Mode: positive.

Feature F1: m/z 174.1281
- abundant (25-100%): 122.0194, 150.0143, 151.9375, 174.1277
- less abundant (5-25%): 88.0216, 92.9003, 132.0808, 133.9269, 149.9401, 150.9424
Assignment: Ion formula probably C12H16N+. The call may need more than this one scan. Some main peaks are unassigned, so the spectrum may be mixed. RT = 2.0 min

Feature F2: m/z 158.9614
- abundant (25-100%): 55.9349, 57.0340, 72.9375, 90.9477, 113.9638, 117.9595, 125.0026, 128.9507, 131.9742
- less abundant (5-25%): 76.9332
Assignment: Probably not a sample metabolite as such: iron adduct ion, FeC3H5NO3+. RT = 3.6 min

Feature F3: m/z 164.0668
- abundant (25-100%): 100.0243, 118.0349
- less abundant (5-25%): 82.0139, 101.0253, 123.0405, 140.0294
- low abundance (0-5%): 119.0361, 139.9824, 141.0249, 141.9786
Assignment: Probably not a sample metabolite as such: magnesium adduct ion, MgC6H10N3O+. RT = 3.7 min

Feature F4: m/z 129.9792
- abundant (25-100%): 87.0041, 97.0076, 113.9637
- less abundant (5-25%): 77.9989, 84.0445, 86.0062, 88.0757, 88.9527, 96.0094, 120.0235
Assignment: No formula scored well. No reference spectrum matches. RT = 4.4 min

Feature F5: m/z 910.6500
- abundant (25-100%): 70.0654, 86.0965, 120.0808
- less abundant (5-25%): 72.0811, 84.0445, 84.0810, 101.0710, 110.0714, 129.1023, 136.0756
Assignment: By mass alone: 136.0756 C8H10NO+, 129.1023 C6H13N2O+, 120.0808 C8H10N+, 110.0714 C5H8N3+, 101.0710 C4H9N2O+, 86.0965 C5H12N+, 84.0810 C5H10N+, 84.0445 C4H6NO+, 72.0811 C4H10N+, 70.0654 C4H8N+. Often a marker: 120.0808 (phenylalanine immonium), 110.0714 (histidine immonium), 86.0965 (leucine or isoleucine immonium); isomers are possible. No formula scored well. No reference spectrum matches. RT = 5.1 min

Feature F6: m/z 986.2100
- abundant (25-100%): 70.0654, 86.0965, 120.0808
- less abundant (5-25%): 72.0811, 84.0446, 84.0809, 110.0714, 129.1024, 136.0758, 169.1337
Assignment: By mass alone: 169.1337 C9H17N2O+, 136.0758 C8H10NO+, 129.1024 C6H13N2O+, 120.0808 C8H10N+, 110.0714 C5H8N3+, 86.0965 C5H12N+, 84.0809 C5H10N+, 84.0446 C4H6NO+, 72.0811 C4H10N+, 70.0654 C4H8N+. Often a marker: 136.0758 (tyrosine immonium), 120.0808 (phenylalanine immonium), 110.0714 (histidine immonium); isomers are possible. No formula scored well. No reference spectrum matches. RT = 5.4 min

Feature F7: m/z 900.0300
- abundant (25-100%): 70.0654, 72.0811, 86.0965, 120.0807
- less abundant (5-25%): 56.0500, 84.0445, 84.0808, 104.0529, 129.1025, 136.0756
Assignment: By mass alone: 136.0756 C8H10NO+, 129.1025 C6H13N2O+, 120.0807 C8H10N+, 86.0965 C5H12N+, 84.0808 C5H10N+, 84.0445 C4H6NO+, 72.0811 C4H10N+, 70.0654 C4H8N+, 56.0500 C3H6N+. Often a marker: 136.0756 (tyrosine immonium), 120.0807 (phenylalanine immonium), 86.0965 (leucine or isoleucine immonium); isomers are possible. No formula scored well. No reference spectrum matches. RT = 5.5 min

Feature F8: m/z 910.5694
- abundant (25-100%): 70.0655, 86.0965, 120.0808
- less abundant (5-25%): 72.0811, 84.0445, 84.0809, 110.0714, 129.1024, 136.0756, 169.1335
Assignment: By mass alone: 169.1335 C9H17N2O+, 136.0756 C8H10NO+, 129.1024 C6H13N2O+, 120.0808 C8H10N+, 110.0714 C5H8N3+, 86.0965 C5H12N+, 84.0809 C5H10N+, 84.0445 C4H6NO+, 72.0811 C4H10N+, 70.0655 C4H8N+. Often a marker: 136.0756 (tyrosine immonium), 120.0808 (phenylalanine immonium), 110.0714 (histidine immonium); isomers are possible. No formula scored well. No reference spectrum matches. RT = 5.5 min

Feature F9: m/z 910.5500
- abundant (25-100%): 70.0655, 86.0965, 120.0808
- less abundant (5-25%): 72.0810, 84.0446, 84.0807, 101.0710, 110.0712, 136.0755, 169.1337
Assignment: By mass alone: 169.1337 C9H17N2O+, 136.0755 C8H10NO+, 120.0808 C8H10N+, 110.0712 C5H8N3+, 101.0710 C4H9N2O+, 86.0965 C5H12N+, 84.0807 C5H10N+, 84.0446 C4H6NO+, 72.0810 C4H10N+, 70.0655 C4H8N+. Often a marker: 136.0755 (tyrosine immonium), 120.0808 (phenylalanine immonium), 110.0712 (histidine immonium); isomers are possible. No formula scored well. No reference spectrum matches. RT = 6.1 min

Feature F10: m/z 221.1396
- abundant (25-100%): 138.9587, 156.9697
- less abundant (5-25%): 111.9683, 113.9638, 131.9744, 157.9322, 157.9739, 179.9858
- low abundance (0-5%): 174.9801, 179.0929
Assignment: Likely inorganic or metal-containing ion. RT = 8.2 min

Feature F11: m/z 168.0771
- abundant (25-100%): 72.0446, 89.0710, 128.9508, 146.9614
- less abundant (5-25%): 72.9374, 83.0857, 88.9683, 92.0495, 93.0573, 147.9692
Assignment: Ion formula probably C7H10N3O2+. The call may need more than this one scan. Some main peaks are unassigned, so the spectrum may be mixed. RT = 8.8 min

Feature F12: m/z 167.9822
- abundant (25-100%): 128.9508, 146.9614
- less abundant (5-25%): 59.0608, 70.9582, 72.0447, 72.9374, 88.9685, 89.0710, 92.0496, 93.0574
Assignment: Likely inorganic or metal-containing ion. RT = 9.1 min

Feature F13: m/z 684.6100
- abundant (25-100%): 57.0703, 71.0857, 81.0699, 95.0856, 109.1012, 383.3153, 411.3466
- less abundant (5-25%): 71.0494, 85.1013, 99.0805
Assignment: By mass alone: 109.1012 C8H13+, 99.0805 C6H11O+, 95.0856 C7H11+, 85.1013 C6H13+, 81.0699 C6H9+, 71.0857 C5H11+, 71.0494 C4H7O+, 57.0703 C4H9+. No formula scored well. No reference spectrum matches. RT = 9.8 min

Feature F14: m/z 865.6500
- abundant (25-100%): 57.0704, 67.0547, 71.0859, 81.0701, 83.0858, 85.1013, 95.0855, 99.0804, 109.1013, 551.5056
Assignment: By mass alone: 109.1013 C8H13+, 99.0804 C6H11O+, 95.0855 C7H11+, 85.1013 C6H13+, 83.0858 C6H11+, 81.0701 C6H9+, 71.0859 C5H11+, 67.0547 C5H7+, 57.0704 C4H9+. No formula scored well. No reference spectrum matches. RT = 10.3 min

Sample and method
Instrument: Q Exactive
Method: C18 RP-UHPLC positive, Q Exactive
Run type: blank
Project: cheese cultures - Jan 2018
Tags: cheese, bacteria, fungi, untargeted
MassIVE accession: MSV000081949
